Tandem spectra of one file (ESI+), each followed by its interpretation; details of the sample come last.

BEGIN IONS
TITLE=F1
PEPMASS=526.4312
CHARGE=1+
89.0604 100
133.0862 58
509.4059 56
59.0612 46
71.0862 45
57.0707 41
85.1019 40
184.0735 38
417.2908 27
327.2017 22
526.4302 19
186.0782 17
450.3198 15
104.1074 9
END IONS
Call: Losses from the precursor: NH3 to 509.4059. Fragments with one fitting formula: 104.1074 C5H14NO+, 89.0604 C4H9O2+, 85.1019 C6H13+, 71.0862 C5H11+, 59.0612 C2H7N2+, 57.0707 C4H9+. Often a marker: 89.0604 (polyethylene glycol unit); isomers are possible. No formula scored well. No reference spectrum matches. Observed at 3.7 min.

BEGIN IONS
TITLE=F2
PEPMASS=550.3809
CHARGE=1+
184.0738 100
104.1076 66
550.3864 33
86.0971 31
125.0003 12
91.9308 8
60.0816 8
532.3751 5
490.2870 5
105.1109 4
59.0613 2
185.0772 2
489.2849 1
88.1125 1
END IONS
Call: Fragments with one fitting formula: 104.1076 C5H14NO+, 86.0971 C5H12N+, 60.0816 C3H10N+. Often a marker: 104.1076 (choline); isomers are possible. No formula scored well. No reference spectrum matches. Observed at 4.9 min.

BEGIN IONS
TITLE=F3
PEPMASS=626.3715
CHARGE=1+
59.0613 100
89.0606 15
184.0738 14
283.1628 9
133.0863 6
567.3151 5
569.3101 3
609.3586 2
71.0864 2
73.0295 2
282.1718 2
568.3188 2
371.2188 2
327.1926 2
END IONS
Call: Fragments with one fitting formula: 89.0606 C4H9O2+, 59.0613 C2H7N2+. Often a marker: 89.0606 (polyethylene glycol unit); isomers are possible. No formula scored well. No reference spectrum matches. Observed at 3.6 min.

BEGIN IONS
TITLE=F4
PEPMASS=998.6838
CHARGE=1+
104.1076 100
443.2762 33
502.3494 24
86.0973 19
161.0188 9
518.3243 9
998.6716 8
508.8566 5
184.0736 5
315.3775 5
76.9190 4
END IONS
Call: Fragments with one fitting formula: 104.1076 C5H14NO+, 86.0973 C5H12N+. Often a marker: 104.1076 (choline); isomers are possible. No formula scored well. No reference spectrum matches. Observed at 3.9 min.

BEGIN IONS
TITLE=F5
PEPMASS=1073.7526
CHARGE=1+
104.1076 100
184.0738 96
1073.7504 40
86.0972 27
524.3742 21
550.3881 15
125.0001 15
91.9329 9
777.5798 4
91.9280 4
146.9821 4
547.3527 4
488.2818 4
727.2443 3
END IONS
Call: Fragments with one fitting formula: 104.1076 C5H14NO+, 86.0972 C5H12N+. Often a marker: 104.1076 (choline); isomers are possible. No formula scored well. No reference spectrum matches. Observed at 5.0 min.

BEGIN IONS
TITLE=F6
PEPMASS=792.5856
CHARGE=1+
184.0738 100
86.0971 18 C5H12N+
125.0003 10 C2H6O4P+
774.5603 8
104.1076 5 C5H14NO+
91.9314 3
60.0816 3
756.5541 3
185.0767 2
602.2054 2
END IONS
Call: Likely the lipid PC O-38:6 (C46H82NO7P, [M+H]+). A better scan would help confirm this. Observed at 4.9 min.

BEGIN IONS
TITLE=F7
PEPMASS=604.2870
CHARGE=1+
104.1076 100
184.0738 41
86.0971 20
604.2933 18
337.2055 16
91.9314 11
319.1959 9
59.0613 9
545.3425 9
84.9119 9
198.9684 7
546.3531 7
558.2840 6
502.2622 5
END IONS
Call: Fragments with one fitting formula: 104.1076 C5H14NO+, 86.0971 C5H12N+, 59.0613 C2H7N2+. Often a marker: 104.1076 (choline); isomers are possible. No formula scored well. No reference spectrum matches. Observed at 3.3 min.

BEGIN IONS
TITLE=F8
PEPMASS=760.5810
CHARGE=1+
88.1128 100 C5H14N+
89.1160 31
184.0731 15
89.0604 7
73.0291 7 C3H5O2+
91.0582 7
91.9283 5
91.9340 4
103.0394 4
299.0620 3
300.0626 3
301.0594 3
167.0550 2
86.0973 2
END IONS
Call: C42H83NO8P+; most likely C42H82NO8P as [M+H]+. No structure assigned. Likely class: Glycerophospholipids. A better scan would help confirm this. Observed at 4.4 min.

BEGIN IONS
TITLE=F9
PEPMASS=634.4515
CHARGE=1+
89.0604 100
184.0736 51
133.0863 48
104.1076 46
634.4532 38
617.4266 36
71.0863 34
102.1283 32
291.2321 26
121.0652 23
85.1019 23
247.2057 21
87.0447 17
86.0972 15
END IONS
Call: Losses from the precursor: NH3 to 617.4266. Fragments with one fitting formula: 104.1076 C5H14NO+, 102.1283 C6H16N+, 89.0604 C4H9O2+, 87.0447 C4H7O2+, 86.0972 C5H12N+, 85.1019 C6H13+, 71.0863 C5H11+. Often a marker: 104.1076 (choline), 89.0604 (polyethylene glycol unit); isomers are possible. No formula scored well. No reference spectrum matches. Observed at 3.4 min.

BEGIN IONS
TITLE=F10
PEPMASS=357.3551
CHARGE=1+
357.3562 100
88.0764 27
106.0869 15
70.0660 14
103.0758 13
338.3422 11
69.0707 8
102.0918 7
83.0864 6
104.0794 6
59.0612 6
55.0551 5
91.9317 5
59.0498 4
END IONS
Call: Fragments with one fitting formula: 106.0869 C4H12NO2+, 88.0764 C4H10NO+, 83.0864 C6H11+, 70.0660 C4H8N+, 69.0707 C5H9+, 59.0612 C2H7N2+, 59.0498 C3H7O+, 55.0551 C4H7+. Often a marker: 70.0660 (proline immonium); isomers are possible. No formula scored well. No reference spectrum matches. Observed at 4.0 min.

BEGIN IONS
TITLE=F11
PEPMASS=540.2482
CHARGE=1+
103.0396 100 C4H7O3+
315.1282 38 C17H25Cl2O+
89.0604 25
59.0613 21
159.0805 16 C11H11O+
133.0860 14
327.2021 13
107.0496 11 C7H7O+
540.2478 9 C25H44Cl2NO7+ precursor
359.1556 7 C19H29Cl2O2+
88.1127 7
73.0292 6 C3H5O2+
316.1316 5
91.9315 5
END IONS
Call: Tentative composition C25H44Cl2NO7+. Observed at 4.7 min.

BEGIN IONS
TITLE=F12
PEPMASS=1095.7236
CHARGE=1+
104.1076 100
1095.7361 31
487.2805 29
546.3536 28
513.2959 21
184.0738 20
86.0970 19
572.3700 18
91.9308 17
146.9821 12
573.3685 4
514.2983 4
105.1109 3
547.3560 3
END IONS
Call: Fragments with one fitting formula: 104.1076 C5H14NO+, 86.0970 C5H12N+. Often a marker: 104.1076 (choline); isomers are possible. No formula scored well. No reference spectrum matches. Observed at 5.0 min.

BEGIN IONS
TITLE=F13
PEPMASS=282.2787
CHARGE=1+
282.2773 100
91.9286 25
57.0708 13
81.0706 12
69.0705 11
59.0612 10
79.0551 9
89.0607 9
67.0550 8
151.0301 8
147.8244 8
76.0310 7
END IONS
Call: Composition C18H36NO+; not identified further. A better scan would help confirm this. Observed at 3.6 min.

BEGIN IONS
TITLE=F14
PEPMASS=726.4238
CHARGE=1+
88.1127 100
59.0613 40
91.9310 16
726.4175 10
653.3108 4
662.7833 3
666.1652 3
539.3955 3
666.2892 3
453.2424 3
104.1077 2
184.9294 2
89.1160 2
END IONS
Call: Fragments with one fitting formula: 88.1127 C5H14N+, 59.0613 C2H7N2+. No formula scored well. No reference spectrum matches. Observed at 3.4 min.

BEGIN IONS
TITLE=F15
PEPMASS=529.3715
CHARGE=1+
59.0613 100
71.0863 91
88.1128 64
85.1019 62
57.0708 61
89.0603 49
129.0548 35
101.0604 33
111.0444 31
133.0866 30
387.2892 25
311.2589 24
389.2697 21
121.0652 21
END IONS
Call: Fragments with one fitting formula: 89.0603 C4H9O2+, 88.1128 C5H14N+, 85.1019 C6H13+, 71.0863 C5H11+, 59.0613 C2H7N2+, 57.0708 C4H9+. Often a marker: 89.0603 (polyethylene glycol unit); isomers are possible. No formula scored well. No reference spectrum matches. Observed at 3.3 min.

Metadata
Organism: Homo sapiens
Instrument: Q-Exactive
Preparation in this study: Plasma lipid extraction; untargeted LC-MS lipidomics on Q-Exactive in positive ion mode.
Method: positive mode LC-MS, Q-Exactive
Clinical group: normal control
Material: plasma
Title: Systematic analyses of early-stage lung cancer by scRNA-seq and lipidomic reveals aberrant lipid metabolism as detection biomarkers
